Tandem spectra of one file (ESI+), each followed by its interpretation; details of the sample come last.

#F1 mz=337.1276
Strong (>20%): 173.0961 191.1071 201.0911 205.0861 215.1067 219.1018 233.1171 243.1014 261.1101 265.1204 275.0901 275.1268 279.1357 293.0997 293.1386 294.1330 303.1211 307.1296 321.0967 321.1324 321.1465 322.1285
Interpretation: Tentative composition C17H21O7+. Possibly formed in the source. tR 3.9 min.
Annotated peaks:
173.0961 C12H13O+
191.1071 C12H15O2+
201.0911 C13H13O2+
205.0861 C12H13O3+
215.1067 C14H15O2+
219.1018 C13H15O3+
233.1171 C14H17O3+
243.1014 C15H15O3+
293.1386 C16H21O5+
321.0967 C16H17O7+

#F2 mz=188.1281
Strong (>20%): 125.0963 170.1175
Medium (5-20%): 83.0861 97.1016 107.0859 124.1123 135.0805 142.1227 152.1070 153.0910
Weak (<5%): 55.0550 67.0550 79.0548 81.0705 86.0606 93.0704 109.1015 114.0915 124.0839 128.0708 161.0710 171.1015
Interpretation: Tentatively 9-amino-9-oxononanoic acid, NC(=O)CCCCCCCC(=O)O (C9H17NO3, [M+H]+). Likely class: Fatty Acyls. tR 3.9 min.
Chance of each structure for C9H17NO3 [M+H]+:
9-amino-9-oxononanoic acid, NC(=O)CCCCCCCC(=O)O, p=53%
8-amino-7-oxononanoic acid, CC(N)C(=O)CCCCCC(=O)O, p=7%
8-amino-2-methyl-8-oxooctanoic acid, CC(CCCCCC(N)=O)C(=O)O, p=5%
something else, p=35%
Annotated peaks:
83.0861 C6H11+
97.1016 C7H13+
107.0859 C8H11+
124.1123 C8H14N+
125.0963 C8H13O+
135.0805 C9H11O+
142.1227 C8H16NO+
152.1070 C9H14NO+
153.0910 C9H13O2+
170.1175 C9H16NO2+

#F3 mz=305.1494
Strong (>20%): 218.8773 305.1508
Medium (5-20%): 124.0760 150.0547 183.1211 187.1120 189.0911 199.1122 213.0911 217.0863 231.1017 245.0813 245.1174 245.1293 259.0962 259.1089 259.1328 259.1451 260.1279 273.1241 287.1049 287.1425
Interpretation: Tentative composition C16H21N2O4+. tR 3.7 min.
Annotated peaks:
124.0760 C7H10NO+
150.0547 C8H8NO2+
187.1120 C13H15O+
189.0911 C12H13O2+
199.1122 C14H15O+
213.0911 C14H13O2+
217.0863 C13H13O3+
231.1017 C14H15O3+
245.0813 C14H13O4+
245.1174 C15H17O3+
245.1293 C14H17N2O2+
259.0962 C15H15O4+
259.1089 C14H15N2O3+
259.1451 C15H19N2O2+
260.1279 C15H18NO3+
273.1241 C15H17N2O3+
305.1508 C16H21N2O4+ precursor

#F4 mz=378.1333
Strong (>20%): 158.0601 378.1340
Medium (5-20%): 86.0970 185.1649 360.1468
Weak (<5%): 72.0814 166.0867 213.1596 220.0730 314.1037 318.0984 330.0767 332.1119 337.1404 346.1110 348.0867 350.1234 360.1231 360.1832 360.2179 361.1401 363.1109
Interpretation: C22H20NO5+; most likely C22H19NO5 as [M+H]+. No structure assigned. tR 3.7 min.
Annotated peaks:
72.0814 C4H10N+
158.0601 C10H8NO+
166.0867 C9H12NO2+
220.0730 C12H12O4+•
314.1037 C17H16NO5+
330.0767 C20H12NO4+
348.0867 C20H14NO5+
360.1231 C22H18NO4+
378.1340 C22H20NO5+ precursor

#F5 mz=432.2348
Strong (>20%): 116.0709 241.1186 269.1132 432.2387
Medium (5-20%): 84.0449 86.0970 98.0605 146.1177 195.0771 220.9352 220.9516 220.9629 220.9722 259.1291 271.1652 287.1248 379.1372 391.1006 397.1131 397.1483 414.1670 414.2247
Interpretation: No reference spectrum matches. Candidate ion formulas, none certain: C19H34N3O8+, score 0.10. Precursor loses H2O to 414.2247. Small ions: 146.1177 C7H16NO2+, 116.0709 C5H10NO2+, 98.0605 C5H8NO+, 86.0970 C5H12N+, 84.0449 C4H6NO+. Commonly read as 86.0970 (leucine or isoleucine immonium), 84.0449 (glutamate or glutamine fragment), though other structures fit. tR 3.8 min.

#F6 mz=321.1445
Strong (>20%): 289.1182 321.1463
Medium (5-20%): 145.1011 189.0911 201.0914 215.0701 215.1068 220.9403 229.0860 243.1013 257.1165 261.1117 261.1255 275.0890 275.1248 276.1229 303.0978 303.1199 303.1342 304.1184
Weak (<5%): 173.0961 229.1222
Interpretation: Ion formula C16H21N2O5+; adduct and structure open. A better scan would help confirm this. tR 3.7 min.
Annotated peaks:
145.1011 C11H13+
173.0961 C12H13O+
189.0911 C12H13O2+
201.0914 C13H13O2+
215.0701 C13H11O3+
215.1068 C14H15O2+
229.0860 C14H13O3+
229.1222 C15H17O2+
243.1013 C15H15O3+
276.1229 C15H18NO4+
289.1182 C15H17N2O4+
303.1342 C16H19N2O4+
304.1184 C16H18NO5+
321.1463 C16H21N2O5+ precursor

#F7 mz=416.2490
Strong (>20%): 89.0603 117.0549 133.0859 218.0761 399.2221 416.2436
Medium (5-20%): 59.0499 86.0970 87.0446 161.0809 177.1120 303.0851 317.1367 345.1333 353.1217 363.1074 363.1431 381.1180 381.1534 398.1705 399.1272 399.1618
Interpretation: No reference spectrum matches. No confident formula. Small ions: 161.0809 C7H13O4+, 133.0859 C6H13O3+, 117.0549 C5H9O3+, 89.0603 C4H9O2+, 87.0446 C4H7O2+, 86.0970 C5H12N+. Commonly read as 133.0859 (polyethylene glycol unit), 89.0603 (polyethylene glycol unit), though other structures fit. tR 3.9 min.

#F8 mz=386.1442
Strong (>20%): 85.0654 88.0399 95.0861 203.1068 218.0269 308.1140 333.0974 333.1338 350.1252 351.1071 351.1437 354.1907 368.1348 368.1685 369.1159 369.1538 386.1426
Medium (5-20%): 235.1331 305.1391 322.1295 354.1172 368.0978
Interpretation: Tentative composition C17H24NO9+. tR 3.8 min.
Annotated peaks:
85.0654 C5H9O+
88.0399 C3H6NO2+
95.0861 C7H11+
203.1068 C13H15O2+
235.1331 C14H19O3+
308.1140 C15H18NO6+
322.1295 C16H20NO6+
333.0974 C17H17O7+
350.1252 C17H20NO7+
368.1348 C17H22NO8+
386.1426 C17H24NO9+ precursor

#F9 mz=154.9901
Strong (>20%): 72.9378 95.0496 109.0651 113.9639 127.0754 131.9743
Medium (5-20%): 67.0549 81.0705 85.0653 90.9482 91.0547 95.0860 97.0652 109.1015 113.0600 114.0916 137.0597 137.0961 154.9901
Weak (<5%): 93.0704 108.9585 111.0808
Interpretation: Reads as iron adduct ion (FeC4H7N2O+). tR 3.9 min.

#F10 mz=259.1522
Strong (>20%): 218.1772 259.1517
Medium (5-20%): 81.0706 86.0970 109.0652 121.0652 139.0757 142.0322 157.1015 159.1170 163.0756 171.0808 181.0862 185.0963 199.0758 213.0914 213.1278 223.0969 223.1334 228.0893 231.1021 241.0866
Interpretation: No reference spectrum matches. No confident formula. Small ions: 159.1170 C12H15+, 157.1015 C12H13+, 86.0970 C5H12N+. Commonly read as 86.0970 (leucine or isoleucine immonium), though other structures fit. tR 3.7 min.

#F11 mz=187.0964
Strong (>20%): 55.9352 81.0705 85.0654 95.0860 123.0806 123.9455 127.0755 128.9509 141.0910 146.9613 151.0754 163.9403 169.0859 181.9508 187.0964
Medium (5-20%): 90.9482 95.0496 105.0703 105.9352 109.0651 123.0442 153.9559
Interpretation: C9H15O4+; most likely C9H14O4 as [M+H]+. No structure assigned. tR 3.9 min.
Annotated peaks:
81.0705 C6H9+
85.0654 C5H9O+
95.0496 C6H7O+
95.0860 C7H11+
105.0703 C8H9+
109.0651 C7H9O+
123.0442 C7H7O2+
123.0806 C8H11O+
127.0755 C7H11O2+
141.0910 C8H13O2+
151.0754 C9H11O2+
169.0859 C9H13O3+
187.0964 C9H15O4+ precursor

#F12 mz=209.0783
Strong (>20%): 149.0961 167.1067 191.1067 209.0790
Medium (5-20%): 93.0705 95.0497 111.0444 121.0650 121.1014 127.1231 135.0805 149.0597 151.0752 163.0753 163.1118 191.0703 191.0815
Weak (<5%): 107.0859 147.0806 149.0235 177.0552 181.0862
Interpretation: Tentative composition C9H14NaO4+. tR 3.9 min.

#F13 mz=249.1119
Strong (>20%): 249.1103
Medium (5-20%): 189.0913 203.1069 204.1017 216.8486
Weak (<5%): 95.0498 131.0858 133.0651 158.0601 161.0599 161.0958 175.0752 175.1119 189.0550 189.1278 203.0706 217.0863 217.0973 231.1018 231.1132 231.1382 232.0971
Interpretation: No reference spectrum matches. No confident formula. Precursor loses H2O to 231.1018, CH2O2 to 203.1069, C2H6O to 203.0706, C2H4O2 to 189.0913. Small ions: 131.0858 C10H11+, 95.0498 C6H7O+. tR 3.8 min.

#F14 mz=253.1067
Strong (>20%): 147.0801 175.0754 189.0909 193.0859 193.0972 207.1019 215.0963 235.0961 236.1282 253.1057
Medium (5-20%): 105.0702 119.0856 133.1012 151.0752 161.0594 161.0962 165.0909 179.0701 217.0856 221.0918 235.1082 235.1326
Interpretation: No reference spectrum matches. No confident formula. Precursor loses H2O to 235.0961, CH2O2 to 207.1019, C2H4O2 to 193.0859, CH2O2 + H2O to 189.0909. Small ions: 133.1012 C10H13+, 119.0856 C9H11+, 105.0702 C8H9+. tR 3.8 min.

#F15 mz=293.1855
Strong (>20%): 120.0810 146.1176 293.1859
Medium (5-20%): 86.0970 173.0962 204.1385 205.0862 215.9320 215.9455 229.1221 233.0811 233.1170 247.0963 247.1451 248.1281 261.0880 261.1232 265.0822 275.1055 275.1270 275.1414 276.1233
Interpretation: C16H25N2O3+; most likely C16H24N2O3 as [M+H]+. No structure assigned. Likely class: Carboxylic acids and derivatives. tR 3.9 min.
Chance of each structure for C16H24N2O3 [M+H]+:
COC(=O)C(CC(C)C)NC(=O)C(N)Cc1ccccc1, p=10%
something else, p=90%
Annotated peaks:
86.0970 C5H12N+
120.0810 C8H10N+
146.1176 C7H16NO2+
173.0962 C12H13O+
204.1385 C13H18NO+
205.0862 C12H13O3+
229.1221 C15H17O2+
233.1170 C14H17O3+
247.1451 C14H19N2O2+
248.1281 C14H18NO3+
293.1859 C16H25N2O3+ precursor

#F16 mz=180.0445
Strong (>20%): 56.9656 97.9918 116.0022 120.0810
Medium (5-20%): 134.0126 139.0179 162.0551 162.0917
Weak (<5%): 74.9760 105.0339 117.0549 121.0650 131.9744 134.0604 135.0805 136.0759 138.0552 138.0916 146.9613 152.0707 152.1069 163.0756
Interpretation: Reads as calcium adduct ion (CaC6H10N3O+). tR 3.7 min.

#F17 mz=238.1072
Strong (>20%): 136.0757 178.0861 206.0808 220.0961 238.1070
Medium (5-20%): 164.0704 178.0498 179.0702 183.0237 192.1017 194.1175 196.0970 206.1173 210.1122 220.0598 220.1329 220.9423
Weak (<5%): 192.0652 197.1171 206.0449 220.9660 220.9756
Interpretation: C12H16NO4+; most likely C12H15NO4 as [M+H]+. No structure assigned. tR 3.8 min.
Annotated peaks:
136.0757 C8H10NO+
164.0704 C9H10NO2+
178.0498 C9H8NO3+
178.0861 C10H12NO2+
179.0702 C10H11O3+
192.0652 C10H10NO3+
192.1017 C11H14NO2+
194.1175 C11H16NO2+
196.0970 C10H14NO3+
206.0808 C11H12NO3+
210.1122 C11H16NO3+
238.1070 C12H16NO4+ precursor

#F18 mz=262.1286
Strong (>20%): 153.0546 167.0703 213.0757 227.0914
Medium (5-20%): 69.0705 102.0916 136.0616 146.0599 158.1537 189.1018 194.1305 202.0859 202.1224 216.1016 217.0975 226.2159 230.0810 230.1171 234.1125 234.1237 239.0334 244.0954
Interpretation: C11H20NO6+; most likely C11H16O6 as [M+NH4]+. No structure assigned. tR 3.7 min.
Annotated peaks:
69.0705 C5H9+
153.0546 C8H9O3+
167.0703 C9H11O3+
213.0757 C10H13O5+
227.0914 C11H15O5+
244.0954 C11H16O6+•

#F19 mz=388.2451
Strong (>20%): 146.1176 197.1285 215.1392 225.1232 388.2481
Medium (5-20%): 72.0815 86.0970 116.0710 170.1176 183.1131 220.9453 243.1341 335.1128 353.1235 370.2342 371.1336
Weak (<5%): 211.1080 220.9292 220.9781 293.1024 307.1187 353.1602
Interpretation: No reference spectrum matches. Candidate ion formulas, none certain: C18H34N3O6+, score 0.37. Small ions: 170.1176 C9H16NO2+, 146.1176 C7H16NO2+, 116.0710 C5H10NO2+, 86.0970 C5H12N+. Commonly read as 86.0970 (leucine or isoleucine immonium), though other structures fit. tR 3.8 min.

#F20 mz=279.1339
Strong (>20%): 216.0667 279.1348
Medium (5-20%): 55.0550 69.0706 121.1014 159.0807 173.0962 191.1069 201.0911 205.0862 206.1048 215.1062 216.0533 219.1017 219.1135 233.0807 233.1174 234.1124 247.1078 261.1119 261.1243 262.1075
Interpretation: Ion formula C14H19N2O4+; adduct and structure open. A better scan would help confirm this. tR 3.8 min.
Annotated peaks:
55.0550 C4H7+
69.0706 C5H9+
121.1014 C9H13+
159.0807 C11H11O+
173.0962 C12H13O+
191.1069 C12H15O2+
201.0911 C13H13O2+
205.0862 C12H13O3+
206.1048 C11H14N2O2+•
216.0667 C12H10NO3+
219.1017 C13H15O3+
219.1135 C12H15N2O2+
233.0807 C13H13O4+
234.1124 C13H16NO3+
247.1078 C13H15N2O3+
261.1243 C14H17N2O3+
262.1075 C14H16NO4+
279.1348 C14H19N2O4+ precursor

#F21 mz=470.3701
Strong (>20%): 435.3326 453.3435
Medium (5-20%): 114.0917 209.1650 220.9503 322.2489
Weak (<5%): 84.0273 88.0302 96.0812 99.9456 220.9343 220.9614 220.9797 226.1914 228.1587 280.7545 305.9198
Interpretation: Tentatively O=C1CCCCCNC(=O)CCCCCNC(=O)CCCCCNC(=O)CCCCCN1 (C24H44N4O4, [M+NH4]+). tR 3.9 min.
Chance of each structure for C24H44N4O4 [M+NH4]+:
O=C1CCCCCNC(=O)CCCCCNC(=O)CCCCCNC(=O)CCCCCN1, p=61%
something else, p=39%
Annotated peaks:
114.0917 C6H12NO+
209.1650 C12H21N2O+
226.1914 C12H24N3O+
322.2489 C18H32N3O2+
435.3326 C24H43N4O3+
453.3435 C24H45N4O4+

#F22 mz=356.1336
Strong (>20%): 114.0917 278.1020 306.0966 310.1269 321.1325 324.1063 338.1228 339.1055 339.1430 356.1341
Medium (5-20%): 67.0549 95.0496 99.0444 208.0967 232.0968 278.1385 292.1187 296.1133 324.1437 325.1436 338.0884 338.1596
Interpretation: Tentative composition C16H22NO8+. This ion alone may not settle the call. tR 3.9 min.

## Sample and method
Source given for the study: environmental samples
Sample metadata: method: laboratory 8; extract: PPL solid-phase extraction; material: marine dissolved organic matter, PPL extract
Study: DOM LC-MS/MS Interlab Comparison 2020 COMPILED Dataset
